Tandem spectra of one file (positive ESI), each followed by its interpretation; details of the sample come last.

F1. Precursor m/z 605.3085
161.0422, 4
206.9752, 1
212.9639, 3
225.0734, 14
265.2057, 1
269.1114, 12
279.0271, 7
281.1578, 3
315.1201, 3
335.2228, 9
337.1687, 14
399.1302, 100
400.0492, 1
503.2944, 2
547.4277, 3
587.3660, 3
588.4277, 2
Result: Tentative formulas, best first: C32H49N2O5S2+, score 0.12. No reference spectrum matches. Observed at 2210 s.

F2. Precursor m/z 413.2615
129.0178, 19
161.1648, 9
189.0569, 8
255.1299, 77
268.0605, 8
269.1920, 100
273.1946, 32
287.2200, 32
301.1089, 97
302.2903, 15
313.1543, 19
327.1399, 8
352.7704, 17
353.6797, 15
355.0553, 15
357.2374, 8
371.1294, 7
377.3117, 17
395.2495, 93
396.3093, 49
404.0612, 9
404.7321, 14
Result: Losses from the precursor: H2O to 395.2495. Small ions: 161.1648 C8H21N2O+. No confident formula. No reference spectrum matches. Observed at 2238 s.

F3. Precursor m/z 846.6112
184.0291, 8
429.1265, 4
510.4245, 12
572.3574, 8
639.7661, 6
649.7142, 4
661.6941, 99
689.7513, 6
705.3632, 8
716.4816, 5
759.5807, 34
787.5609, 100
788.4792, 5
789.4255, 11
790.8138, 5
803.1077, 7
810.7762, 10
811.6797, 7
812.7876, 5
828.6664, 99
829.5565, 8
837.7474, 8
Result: Best ion formula, uncertain: C46H86NO12+. The selected precursor is its M+2 isotope peak. Observed at 2246 s.

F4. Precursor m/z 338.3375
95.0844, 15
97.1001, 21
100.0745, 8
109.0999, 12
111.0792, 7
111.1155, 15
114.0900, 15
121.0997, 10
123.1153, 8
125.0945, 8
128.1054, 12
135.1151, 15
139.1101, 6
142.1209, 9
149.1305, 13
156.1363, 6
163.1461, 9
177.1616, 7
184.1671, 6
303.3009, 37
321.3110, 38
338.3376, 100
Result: Losses from the precursor: NH3 to 321.3110, H2O + NH3 to 303.3009. No confident formula. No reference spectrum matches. Observed at 2297 s.

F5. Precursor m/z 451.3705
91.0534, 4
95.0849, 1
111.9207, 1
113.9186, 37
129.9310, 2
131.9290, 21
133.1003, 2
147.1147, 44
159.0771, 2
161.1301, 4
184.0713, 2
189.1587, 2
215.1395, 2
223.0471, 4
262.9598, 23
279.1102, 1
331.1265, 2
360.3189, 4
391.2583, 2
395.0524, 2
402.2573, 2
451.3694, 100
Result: Small ions: 133.1003 C10H13+, 91.0534 C7H7+. No confident formula. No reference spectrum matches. Observed at 2315 s.

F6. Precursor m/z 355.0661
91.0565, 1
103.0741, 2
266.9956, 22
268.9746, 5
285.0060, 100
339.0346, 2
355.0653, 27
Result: Reads as siloxane background ion. (p = 0.95). Observed at 2330 s.

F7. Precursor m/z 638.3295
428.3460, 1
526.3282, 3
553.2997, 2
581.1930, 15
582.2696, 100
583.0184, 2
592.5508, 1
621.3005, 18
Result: Losses from the precursor: NH3 to 621.3005. Tentative formulas, best first: C29H53NO12P+, score 0.75. If C29H53NO12P+: main product ions: 621.3005 C29H50O12P+, 582.2696 C25H45NO12P+. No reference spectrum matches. Observed at 2406 s.

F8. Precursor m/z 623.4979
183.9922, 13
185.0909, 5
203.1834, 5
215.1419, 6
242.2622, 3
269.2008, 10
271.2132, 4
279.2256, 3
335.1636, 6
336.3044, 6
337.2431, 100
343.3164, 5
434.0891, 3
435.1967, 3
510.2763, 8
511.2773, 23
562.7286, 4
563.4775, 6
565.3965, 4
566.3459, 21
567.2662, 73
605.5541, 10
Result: Best ion formula, uncertain: C39H68NaO4+. This ion alone may not settle the call. Some main peaks are unassigned, so the spectrum may be mixed. Observed at 2467 s.

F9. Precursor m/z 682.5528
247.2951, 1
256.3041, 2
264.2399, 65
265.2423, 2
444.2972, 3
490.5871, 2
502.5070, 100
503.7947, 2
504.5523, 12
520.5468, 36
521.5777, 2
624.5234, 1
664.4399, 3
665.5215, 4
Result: Reads as inorganic or metal-containing ion. (p = 0.80). Observed at 2526 s.

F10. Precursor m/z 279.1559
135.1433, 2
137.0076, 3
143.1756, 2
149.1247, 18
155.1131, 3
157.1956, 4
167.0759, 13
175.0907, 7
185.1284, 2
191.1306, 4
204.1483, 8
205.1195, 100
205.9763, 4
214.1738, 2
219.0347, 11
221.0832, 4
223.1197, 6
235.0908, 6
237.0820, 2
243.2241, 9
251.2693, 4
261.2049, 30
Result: Best ion formula, uncertain: C14H24NaO4+. This scan alone may not settle the call. (p = 0.78). Observed at 2556 s.
Annotated peaks: 205.1195: C11H18NaO2+ (loss of C3H6O2)

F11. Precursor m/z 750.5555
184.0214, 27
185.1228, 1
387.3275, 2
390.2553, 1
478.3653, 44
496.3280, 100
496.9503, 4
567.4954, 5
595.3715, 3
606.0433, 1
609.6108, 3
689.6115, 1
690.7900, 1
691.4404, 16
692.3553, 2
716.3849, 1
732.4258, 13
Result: Tentative formulas, best first: C43H76NO9+, score 0.09. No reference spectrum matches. Observed at 2680 s.

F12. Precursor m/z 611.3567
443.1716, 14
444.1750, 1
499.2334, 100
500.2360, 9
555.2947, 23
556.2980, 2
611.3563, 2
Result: Losses from the precursor: C4H8 to 555.2947. Tentative formulas, best first: C36H51O8+, score 0.35. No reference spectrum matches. Observed at 3017 s.

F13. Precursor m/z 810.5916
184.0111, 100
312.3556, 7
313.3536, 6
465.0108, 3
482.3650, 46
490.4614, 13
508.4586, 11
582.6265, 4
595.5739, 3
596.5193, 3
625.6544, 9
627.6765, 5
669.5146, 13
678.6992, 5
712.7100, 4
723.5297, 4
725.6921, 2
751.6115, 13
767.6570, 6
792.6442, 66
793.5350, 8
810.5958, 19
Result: Best ion formula, uncertain: C46H83NO8P+. The selected precursor is its M+2 isotope peak. Observed at 3053 s.

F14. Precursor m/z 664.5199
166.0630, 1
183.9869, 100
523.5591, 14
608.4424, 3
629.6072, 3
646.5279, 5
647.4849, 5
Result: Reads as inorganic or metal-containing ion. (p = 0.65). Observed at 3147 s.

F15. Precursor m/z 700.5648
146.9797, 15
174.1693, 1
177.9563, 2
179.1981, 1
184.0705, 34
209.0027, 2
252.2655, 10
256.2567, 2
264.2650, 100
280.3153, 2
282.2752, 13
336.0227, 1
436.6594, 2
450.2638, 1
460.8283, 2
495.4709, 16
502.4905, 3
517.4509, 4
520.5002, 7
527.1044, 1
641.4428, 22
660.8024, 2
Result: Tentative formulas, best first: C38H80NNaO6P+, score 0.16. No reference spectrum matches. Observed at 3155 s.

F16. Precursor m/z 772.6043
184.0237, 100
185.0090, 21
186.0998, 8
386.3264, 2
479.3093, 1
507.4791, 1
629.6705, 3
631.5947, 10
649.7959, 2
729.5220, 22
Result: Best ion formula, uncertain: C44H85NO7P+. The selected precursor is its M+2 isotope peak. Observed at 3427 s.

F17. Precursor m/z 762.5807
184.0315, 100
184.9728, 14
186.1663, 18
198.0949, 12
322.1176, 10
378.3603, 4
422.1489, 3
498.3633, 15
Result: A weak lead: PE O-40:5, C45H82NO7P, [M+H-H2O]+. (p = 0.55). Observed at 3464 s.

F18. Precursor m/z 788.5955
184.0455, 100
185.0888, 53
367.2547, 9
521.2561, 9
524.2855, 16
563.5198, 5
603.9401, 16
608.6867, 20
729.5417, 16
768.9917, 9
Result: Best ion formula, uncertain: C44H85NO8P+. The selected precursor is its M+2 isotope peak. Observed at 3487 s.

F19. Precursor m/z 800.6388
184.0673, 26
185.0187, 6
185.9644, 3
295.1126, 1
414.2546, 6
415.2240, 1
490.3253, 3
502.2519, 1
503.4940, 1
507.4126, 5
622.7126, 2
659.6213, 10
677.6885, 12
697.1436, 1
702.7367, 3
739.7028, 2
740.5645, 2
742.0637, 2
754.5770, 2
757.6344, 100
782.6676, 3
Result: Losses from the precursor: HNCO to 757.6344, C2H8NO4P to 659.6213. No confident formula. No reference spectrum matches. Observed at 3580 s.

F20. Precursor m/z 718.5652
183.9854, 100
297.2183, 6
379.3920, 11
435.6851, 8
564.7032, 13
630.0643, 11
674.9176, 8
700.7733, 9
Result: Best ion formula, uncertain: C40H79NO7P+. The selected precursor is its M+2 isotope peak. Observed at 3587 s.

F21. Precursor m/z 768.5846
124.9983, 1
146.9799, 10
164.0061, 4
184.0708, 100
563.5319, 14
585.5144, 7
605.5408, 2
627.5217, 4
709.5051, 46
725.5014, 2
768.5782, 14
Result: Best ion formula, uncertain: C42H84NNaO7P+. Class: Glycerophospholipids. (p = 0.72). Observed at 3634 s.

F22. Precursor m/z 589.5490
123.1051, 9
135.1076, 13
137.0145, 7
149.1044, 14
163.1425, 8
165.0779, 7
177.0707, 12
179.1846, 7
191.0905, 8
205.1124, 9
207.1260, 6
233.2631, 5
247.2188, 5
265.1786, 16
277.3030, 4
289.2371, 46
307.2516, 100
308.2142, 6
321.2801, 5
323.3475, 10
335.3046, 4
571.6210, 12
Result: Tentative formulas, best first: C34H73N2O5+, score 0.15. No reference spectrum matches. Observed at 3849 s.

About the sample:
Sample origin: Homo sapiens
Instrument: LTQ Orbitrap Velos
Material: cultured lung cells, lipid extract
Extract: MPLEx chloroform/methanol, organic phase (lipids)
Time: 7 h
Method: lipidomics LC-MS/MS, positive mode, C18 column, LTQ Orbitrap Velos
Treatment: pandemic H1N1 influenza virus (Cal04)
Strain: Calu-3
Project: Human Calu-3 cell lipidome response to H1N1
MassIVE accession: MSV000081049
